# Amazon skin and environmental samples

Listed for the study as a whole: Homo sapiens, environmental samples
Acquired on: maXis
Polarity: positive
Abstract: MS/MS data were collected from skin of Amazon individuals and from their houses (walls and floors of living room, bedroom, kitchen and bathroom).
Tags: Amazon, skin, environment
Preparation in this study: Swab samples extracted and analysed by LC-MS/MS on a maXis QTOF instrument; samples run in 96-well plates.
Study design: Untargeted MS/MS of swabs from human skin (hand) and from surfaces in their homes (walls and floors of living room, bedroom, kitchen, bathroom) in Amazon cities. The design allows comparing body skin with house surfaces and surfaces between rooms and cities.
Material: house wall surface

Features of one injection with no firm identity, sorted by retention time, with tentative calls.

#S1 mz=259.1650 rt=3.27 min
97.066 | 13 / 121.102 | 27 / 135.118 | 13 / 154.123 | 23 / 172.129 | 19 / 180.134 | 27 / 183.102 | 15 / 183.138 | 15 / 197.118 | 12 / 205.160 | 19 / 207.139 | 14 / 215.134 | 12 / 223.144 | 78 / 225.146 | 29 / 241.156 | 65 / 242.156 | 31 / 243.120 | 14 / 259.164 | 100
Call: Best ion formula, uncertain: C12H23N2O4+.

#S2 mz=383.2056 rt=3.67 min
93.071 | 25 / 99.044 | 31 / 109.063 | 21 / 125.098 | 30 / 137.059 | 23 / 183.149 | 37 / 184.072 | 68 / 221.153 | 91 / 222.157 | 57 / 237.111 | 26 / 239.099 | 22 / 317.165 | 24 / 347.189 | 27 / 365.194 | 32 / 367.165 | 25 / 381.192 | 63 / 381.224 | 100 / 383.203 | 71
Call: Mass differences fit H2O to 365.194, C6H10O5 to 221.153.

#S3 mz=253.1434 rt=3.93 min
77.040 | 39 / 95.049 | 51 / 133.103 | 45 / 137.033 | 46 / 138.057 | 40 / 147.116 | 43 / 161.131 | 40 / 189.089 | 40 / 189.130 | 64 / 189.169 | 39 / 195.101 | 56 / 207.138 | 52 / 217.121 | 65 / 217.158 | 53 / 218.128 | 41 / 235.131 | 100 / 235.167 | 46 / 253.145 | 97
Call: Best ion formula, uncertain: C14H21O4+. This ion alone may not settle the call. Some main peaks are unassigned, so the spectrum may be mixed.

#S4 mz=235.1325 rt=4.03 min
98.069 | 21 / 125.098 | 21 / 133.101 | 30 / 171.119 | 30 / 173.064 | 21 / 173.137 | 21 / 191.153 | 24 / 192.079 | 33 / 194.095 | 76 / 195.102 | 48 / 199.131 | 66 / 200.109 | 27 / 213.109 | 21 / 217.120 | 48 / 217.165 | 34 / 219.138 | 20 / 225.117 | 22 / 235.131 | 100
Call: Low-mass fragments fit 133.101 C10H13+.

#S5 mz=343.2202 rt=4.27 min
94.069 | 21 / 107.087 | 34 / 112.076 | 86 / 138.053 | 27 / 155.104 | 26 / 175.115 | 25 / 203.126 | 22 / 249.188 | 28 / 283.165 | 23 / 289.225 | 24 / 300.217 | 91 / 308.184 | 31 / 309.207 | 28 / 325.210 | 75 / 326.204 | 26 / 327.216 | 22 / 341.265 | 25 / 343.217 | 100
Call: Mass differences fit H2O to 325.210, H2O + NH3 to 308.184.

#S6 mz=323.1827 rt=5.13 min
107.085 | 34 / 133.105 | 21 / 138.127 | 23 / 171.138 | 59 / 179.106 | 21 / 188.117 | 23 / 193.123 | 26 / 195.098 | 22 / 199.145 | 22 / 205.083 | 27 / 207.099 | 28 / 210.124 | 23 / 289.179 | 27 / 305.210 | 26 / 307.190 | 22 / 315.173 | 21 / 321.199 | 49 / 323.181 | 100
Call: Best ion formula, uncertain: C16H28NaO5+. This ion alone may not settle the call.

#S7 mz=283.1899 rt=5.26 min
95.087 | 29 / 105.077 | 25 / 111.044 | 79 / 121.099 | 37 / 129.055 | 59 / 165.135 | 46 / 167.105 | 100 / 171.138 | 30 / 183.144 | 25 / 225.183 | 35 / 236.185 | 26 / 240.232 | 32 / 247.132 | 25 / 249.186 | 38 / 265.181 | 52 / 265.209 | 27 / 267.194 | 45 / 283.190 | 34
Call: Low-mass fragments fit 129.055 C6H9O3+, 111.044 C6H7O2+.

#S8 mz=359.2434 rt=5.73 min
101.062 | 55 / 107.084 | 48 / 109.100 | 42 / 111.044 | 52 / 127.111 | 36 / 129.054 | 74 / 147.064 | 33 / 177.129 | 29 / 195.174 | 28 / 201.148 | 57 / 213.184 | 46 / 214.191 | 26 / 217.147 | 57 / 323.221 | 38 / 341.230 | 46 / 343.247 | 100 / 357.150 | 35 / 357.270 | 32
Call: Best ion formula, uncertain: C19H35O6+.
